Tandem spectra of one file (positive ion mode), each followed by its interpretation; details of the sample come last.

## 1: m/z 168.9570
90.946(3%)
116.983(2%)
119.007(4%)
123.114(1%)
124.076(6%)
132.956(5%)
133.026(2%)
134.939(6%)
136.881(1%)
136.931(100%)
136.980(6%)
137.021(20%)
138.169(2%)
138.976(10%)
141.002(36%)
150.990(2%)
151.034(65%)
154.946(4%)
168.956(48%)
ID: Reads as inorganic or metal-containing ion. A better scan would help confirm this. RT 6.4 min.

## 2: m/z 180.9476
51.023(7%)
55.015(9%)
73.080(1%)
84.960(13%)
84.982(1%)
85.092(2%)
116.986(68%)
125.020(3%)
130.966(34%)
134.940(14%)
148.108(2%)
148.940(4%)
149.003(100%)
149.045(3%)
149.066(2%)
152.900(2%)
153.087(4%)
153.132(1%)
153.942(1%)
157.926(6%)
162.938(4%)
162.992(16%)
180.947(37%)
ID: Reads as inorganic or metal-containing ion. RT 6.4 min.

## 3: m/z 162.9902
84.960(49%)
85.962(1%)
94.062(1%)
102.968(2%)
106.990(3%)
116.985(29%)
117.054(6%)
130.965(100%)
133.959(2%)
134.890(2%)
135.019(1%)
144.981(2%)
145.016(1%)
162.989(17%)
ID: Reads as inorganic or metal-containing ion. RT 6.4 min.

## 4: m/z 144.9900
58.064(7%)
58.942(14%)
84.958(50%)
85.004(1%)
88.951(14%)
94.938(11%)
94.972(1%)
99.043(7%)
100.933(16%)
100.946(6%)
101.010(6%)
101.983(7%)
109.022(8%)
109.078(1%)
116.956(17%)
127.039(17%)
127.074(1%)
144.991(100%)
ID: Reads as inorganic or metal-containing ion. A better scan would help confirm this. RT 6.4 min.

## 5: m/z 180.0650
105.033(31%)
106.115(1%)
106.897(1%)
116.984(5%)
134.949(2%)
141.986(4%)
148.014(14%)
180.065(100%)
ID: Ion formula probably C9H10NO3+. RT 6.4 min.
Annotated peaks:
180.065 C9H10NO3+ precursor
105.033 C7H5O+ loss of C2H5NO2

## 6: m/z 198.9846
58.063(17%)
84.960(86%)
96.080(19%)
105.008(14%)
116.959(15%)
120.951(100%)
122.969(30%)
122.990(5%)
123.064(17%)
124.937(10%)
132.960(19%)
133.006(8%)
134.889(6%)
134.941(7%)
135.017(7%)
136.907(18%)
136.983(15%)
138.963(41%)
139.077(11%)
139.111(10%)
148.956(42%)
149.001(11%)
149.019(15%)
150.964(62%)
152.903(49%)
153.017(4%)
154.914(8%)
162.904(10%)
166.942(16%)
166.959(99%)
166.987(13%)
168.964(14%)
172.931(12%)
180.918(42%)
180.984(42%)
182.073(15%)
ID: Reads as inorganic or metal-containing ion. A better scan would help confirm this. RT 6.5 min.

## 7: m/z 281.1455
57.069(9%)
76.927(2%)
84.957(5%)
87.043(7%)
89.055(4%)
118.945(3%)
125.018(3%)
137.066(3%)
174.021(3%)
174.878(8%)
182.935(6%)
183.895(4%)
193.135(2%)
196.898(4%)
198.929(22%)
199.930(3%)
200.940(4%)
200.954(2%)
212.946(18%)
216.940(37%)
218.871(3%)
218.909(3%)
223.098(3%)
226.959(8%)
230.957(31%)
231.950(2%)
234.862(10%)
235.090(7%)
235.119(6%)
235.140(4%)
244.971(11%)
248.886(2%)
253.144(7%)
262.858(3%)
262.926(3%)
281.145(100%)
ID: Precursor loses CH2O2 to 235.140. Formula: undetermined. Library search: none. RT 6.5 min.

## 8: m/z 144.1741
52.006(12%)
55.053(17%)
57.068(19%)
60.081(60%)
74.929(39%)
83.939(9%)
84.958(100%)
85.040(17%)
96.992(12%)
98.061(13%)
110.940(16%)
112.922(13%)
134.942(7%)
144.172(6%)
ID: Ion formula probably C9H22N+. A better scan would help confirm this. Much of the strong signal is not assigned to this ion. RT 6.5 min.

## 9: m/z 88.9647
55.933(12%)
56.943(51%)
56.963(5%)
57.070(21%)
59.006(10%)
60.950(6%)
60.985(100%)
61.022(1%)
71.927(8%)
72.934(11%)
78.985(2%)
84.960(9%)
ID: Reads as inorganic or metal-containing ion. RT 6.6 min.

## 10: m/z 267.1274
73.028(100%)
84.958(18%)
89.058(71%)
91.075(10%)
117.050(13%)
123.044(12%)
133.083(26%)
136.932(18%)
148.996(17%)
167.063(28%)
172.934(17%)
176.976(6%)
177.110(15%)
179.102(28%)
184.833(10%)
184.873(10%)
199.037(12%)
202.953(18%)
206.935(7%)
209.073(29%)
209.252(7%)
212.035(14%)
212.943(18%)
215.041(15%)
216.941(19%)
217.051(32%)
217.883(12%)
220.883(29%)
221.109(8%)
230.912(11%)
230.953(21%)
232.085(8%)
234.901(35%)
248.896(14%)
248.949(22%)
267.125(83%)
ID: Formula: undetermined. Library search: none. RT 6.6 min.

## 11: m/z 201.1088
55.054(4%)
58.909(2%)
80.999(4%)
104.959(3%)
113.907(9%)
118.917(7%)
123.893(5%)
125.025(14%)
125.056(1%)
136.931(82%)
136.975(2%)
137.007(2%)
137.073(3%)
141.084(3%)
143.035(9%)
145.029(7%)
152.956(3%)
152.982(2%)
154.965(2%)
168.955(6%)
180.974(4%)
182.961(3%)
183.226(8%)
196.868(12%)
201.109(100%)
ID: Reads as inorganic or metal-containing ion. A better scan would help confirm this. RT 6.6 min.

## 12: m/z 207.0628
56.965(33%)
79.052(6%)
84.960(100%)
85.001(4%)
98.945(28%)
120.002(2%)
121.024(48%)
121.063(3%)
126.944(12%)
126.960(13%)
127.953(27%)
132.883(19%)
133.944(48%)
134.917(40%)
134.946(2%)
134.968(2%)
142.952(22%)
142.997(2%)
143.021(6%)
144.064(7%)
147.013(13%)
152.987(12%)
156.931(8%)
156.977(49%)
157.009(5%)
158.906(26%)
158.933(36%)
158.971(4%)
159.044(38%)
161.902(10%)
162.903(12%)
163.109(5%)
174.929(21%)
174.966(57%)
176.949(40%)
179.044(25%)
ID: Ion formula probably C9H12NaO4+. This spectrum alone may not be enough to confirm it. Much of the strong signal is not assigned to this ion. RT 6.7 min.

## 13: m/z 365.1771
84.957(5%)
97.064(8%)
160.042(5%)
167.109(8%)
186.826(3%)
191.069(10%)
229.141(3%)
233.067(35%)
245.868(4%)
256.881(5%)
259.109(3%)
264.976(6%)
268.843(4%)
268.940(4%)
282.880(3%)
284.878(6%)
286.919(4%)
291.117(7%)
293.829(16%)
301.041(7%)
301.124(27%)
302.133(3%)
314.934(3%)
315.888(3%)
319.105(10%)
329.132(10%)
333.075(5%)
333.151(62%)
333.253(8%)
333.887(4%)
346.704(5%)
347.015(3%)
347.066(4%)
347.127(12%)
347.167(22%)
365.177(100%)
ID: Precursor loses H2O to 347.167, CH4O to 333.151. Formula: undetermined. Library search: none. RT 6.7 min.

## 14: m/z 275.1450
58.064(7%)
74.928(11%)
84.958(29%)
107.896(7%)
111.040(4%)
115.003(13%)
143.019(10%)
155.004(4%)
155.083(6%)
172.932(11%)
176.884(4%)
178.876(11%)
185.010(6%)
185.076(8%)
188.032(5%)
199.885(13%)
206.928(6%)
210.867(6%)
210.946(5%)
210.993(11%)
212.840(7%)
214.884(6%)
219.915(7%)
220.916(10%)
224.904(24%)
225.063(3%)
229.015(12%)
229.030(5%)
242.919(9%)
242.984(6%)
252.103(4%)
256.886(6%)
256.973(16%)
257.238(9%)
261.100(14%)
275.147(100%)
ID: Formula: undetermined. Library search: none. RT 6.8 min.

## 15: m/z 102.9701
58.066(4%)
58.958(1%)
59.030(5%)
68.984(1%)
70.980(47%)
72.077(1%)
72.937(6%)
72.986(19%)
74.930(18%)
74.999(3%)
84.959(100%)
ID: Reads as inorganic or metal-containing ion. RT 6.8 min.

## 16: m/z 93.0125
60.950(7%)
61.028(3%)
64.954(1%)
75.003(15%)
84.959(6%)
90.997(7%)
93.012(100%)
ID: Ion formula probably CH5N2OS+. A better scan would help confirm this. RT 6.9 min.

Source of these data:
MS platform: 6545 Q-TOF LC/MS
Study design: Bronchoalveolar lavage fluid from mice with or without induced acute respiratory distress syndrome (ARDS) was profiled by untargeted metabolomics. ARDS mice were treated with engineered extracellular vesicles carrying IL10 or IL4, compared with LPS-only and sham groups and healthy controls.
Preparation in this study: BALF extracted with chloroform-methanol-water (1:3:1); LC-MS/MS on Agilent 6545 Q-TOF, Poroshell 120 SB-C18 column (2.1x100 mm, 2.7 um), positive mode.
Run type: pooled QC
Title: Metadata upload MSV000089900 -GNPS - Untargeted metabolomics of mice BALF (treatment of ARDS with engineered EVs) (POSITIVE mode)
